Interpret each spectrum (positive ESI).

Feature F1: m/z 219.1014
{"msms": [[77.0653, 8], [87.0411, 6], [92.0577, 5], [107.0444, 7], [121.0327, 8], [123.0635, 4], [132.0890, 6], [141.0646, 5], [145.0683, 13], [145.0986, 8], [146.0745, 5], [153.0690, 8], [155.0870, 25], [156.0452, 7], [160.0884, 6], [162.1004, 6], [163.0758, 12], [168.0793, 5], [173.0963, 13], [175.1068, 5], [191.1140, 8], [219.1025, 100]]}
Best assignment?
Best ion formula, uncertain: C13H15O3+. It comes off at 2.9 min.

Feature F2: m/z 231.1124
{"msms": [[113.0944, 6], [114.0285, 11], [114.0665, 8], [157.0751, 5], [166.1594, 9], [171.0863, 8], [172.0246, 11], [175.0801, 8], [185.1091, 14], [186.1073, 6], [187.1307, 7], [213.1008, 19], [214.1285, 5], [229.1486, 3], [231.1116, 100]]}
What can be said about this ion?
Best ion formula, uncertain: C13H15N2O2+. It comes off at 2.9 min.

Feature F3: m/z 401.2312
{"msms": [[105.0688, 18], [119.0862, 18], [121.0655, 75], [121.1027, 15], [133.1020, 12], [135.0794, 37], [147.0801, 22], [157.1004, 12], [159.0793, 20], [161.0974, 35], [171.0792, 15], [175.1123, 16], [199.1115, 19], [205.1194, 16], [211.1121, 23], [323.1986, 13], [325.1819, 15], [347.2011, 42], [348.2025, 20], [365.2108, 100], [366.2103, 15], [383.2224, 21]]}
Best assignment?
C24H33O5+; most likely C24H32O5 as [M+H]+. No structure assigned. A better scan would help confirm this. It comes off at 2.9 min.
Possible structures for C24H32O5 [M+H]+ (probability): 0.07 deprodone propionate, CCC(=O)OC1(C(C)=O)CCC2C3CCC4=CC(=O)C=CC4(C)C3C(O)CC21C; 0.05 C=C(COC(C)=O)C1(O)CCC2C3CCC4=CC(=O)C=CC4(C)C3C(O)CC21C; 0.88 not listed
Peaks: 105.0688 C8H9+; 119.0862 C9H11+; 121.0655 C8H9O+; 135.0794 C9H11O+; 147.0801 C10H11O+; 157.1004 C12H13+; 159.0793 C11H11O+; 175.1123 C12H15O+; 199.1115 C14H15O+; 211.1121 C15H15O+ (loss of C9H18O4); 347.2011 C24H27O2+ (loss of 3 H2O); 365.2108 C24H29O3+ (loss of 2 H2O); 383.2224 C24H31O4+ (loss of H2O)

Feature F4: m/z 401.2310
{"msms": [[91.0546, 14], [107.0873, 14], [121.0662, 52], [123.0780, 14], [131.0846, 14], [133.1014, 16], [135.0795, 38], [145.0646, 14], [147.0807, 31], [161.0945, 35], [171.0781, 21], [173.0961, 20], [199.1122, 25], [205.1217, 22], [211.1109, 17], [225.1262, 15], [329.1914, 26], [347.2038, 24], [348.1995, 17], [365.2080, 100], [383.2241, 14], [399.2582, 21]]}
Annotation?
Best ion formula, uncertain: C24H33O5+. A better scan would help confirm this. It comes off at 2.9 min.

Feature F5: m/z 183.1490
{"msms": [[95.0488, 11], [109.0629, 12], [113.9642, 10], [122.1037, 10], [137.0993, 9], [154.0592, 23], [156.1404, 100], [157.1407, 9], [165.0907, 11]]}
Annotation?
Composition C10H19N2O+; not identified further. A better scan would help confirm this. It comes off at 3.0 min.

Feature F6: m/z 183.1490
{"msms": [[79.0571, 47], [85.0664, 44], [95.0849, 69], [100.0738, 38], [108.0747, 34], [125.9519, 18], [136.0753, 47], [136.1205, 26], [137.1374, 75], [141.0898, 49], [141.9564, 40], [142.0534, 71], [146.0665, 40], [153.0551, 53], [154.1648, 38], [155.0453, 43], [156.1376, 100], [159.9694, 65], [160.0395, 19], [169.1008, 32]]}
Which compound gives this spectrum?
Best ion formula, uncertain: C10H19N2O+. It comes off at 3.0 min.

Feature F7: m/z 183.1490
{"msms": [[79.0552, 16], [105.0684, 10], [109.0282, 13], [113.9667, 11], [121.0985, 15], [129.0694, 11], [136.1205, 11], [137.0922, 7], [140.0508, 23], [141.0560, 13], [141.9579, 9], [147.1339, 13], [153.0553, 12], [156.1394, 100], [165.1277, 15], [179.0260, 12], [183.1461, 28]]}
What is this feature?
Composition C10H19N2O+; not identified further. A better scan would help confirm this. It comes off at 3.0 min.

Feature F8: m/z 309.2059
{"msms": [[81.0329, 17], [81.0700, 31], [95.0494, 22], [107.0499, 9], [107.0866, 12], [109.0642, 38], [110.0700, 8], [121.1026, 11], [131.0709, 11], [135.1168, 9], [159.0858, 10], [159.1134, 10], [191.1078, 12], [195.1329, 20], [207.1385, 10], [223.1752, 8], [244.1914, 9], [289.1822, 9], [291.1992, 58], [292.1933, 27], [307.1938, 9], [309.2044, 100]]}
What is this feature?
Best ion formula, uncertain: C18H29O4+. It comes off at 3.1 min.

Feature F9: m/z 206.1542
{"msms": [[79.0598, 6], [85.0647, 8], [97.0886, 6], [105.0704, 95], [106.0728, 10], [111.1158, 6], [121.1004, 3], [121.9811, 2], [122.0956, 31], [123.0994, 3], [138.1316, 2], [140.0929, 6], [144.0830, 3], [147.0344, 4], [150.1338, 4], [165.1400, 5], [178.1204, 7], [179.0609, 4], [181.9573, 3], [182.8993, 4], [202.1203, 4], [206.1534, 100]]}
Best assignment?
Best ion formula, uncertain: C13H20NO+. This spectrum alone may not be enough to confirm it. It comes off at 3.1 min.
Possible structures for C13H19NO [M+H]+ (probability): 0.10 N-(2-phenylethyl)pentanamide, CCCCC(=O)NCCc1ccccc1; 0.10 3-methyl-n-(2-phenylethyl)butanamide, CC(C)CC(=O)NCCc1ccccc1; 0.80 not listed
Peaks: 85.0647 C5H9O+ (loss of C8H11N); 105.0704 C8H9+ (loss of C5H11NO); 111.1158 C8H15+ (loss of C5H5NO); 122.0956 C8H12N+ (loss of C5H8O); 206.1534 precursor

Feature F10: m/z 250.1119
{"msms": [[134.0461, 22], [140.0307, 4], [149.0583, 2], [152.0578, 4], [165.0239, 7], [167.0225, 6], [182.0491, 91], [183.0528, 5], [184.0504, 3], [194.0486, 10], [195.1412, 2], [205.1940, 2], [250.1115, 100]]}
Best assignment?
Best ion formula, uncertain: C11H16N5S+. A better scan would help confirm this. It comes off at 3.1 min.
Possible structures for C11H15N5S [M+H]+ (probability): 0.26 N-(3-methylbut-2-enyl)-2-methylsulfanyl-7H-purin-6-amine, CSc1nc(NCC=C(C)C)c2[nH]cnc2n1; 0.74 not listed
Peaks: 134.0461 C5H4N5+ (loss of C6H12S); 182.0491 C6H8N5S+ (loss of C5H8); 194.0486 C7H8N5S+ (loss of C4H8); 250.1115 precursor

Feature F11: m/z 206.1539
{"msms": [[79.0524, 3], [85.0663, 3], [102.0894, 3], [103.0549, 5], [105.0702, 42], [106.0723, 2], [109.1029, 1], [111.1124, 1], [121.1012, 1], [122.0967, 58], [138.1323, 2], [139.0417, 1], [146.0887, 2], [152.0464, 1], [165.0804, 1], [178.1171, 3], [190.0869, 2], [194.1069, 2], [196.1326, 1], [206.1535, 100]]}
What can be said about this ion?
Best ion formula, uncertain: C13H20NO+. This spectrum alone may not be enough to confirm it. It comes off at 3.1 min.
Possible structures for C13H19NO [M+H]+ (probability): 0.14 N-(2-phenylethyl)pentanamide, CCCCC(=O)NCCc1ccccc1; 0.13 3-methyl-n-(2-phenylethyl)butanamide, CC(C)CC(=O)NCCc1ccccc1; 0.73 not listed
Peaks: 103.0549 C8H7+ (loss of C5H13NO); 105.0702 C8H9+ (loss of C5H11NO); 122.0967 C8H12N+ (loss of C5H8O); 206.1535 precursor

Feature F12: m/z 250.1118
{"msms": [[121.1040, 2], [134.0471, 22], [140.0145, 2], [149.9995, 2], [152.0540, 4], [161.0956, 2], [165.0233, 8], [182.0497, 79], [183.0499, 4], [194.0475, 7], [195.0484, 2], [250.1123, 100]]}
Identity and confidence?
Best ion formula, uncertain: C11H16N5S+. A better scan would help confirm this. It comes off at 3.1 min.
Possible structures for C11H15N5S [M+H]+ (probability): 0.26 N-(3-methylbut-2-enyl)-2-methylsulfanyl-7H-purin-6-amine, CSc1nc(NCC=C(C)C)c2[nH]cnc2n1; 0.74 not listed
Peaks: 165.0233 C6H5N4S+ (loss of C5H11N); 182.0497 C6H8N5S+ (loss of C5H8); 250.1123 precursor

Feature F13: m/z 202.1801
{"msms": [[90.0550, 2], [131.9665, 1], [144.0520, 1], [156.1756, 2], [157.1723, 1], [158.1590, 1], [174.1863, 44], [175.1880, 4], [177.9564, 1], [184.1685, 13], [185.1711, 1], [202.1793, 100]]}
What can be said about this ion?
Composition C11H24NO2+; not identified further. A better scan would help confirm this. It comes off at 3.1 min.

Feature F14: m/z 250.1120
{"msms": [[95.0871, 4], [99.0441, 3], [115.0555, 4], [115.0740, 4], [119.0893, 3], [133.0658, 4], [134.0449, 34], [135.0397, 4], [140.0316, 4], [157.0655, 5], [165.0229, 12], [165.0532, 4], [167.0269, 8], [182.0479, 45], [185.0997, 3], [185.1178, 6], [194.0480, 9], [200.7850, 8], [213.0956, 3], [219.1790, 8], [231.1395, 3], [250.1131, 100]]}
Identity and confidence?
Best ion formula, uncertain: C11H16N5S+. It comes off at 3.1 min.

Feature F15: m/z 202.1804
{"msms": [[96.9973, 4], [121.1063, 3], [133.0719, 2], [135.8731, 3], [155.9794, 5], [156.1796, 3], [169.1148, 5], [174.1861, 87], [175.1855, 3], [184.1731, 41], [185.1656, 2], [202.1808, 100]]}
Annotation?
Composition C11H24NO2+; not identified further. A better scan would help confirm this. It comes off at 3.2 min.

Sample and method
Organism or sample type: Homo sapiens
Acquired on: maXis
Preparation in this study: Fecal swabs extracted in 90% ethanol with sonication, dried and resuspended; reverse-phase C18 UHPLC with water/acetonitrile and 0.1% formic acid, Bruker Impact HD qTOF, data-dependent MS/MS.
Study design: Human fecal swab extracts from a citizen-science cohort were profiled by untargeted LC-MS/MS to explore the stool metabolome. Samples were chosen to contrast antibiotic use history and the number of different plants eaten per week. Swab and solvent blanks were run alongside the samples.
Material: feces (swab extract)
Extract: 90% ethanol
Title: AMG 500 09202016
MassIVE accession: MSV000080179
